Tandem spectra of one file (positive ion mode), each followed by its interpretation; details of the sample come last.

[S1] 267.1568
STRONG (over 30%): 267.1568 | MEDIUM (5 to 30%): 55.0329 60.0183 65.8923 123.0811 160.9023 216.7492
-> Tentative composition C13H24NaO4+. Another ion of the same compound would help confirm this. RT 170 s.

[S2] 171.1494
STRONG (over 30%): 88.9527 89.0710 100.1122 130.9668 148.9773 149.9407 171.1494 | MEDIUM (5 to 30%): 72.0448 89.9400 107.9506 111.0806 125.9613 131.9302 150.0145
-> Ion C9H19N2O+, likely [M+H]+ of C9H18N2O; structure open. Some main peaks are unassigned, so the spectrum may be mixed. RT 173 s.

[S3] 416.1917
STRONG (over 30%): 159.1170 [C12H15+] | MEDIUM (5 to 30%): 91.8899 113.0238 [C5H5O3+] 131.0343 [C5H7O4+] 147.0809 [C10H11O+] 159.0291 [C6H7O5+] 160.1203 187.1125 [C13H15O+] 205.1228 [C13H17O2+] 206.1255 225.7782 246.8925 394.0870 413.1365
-> Ion C19H30NO9+, likely [M+NH4]+ of C19H26O9; structure open. This scan alone may not settle the call. RT 172 s.
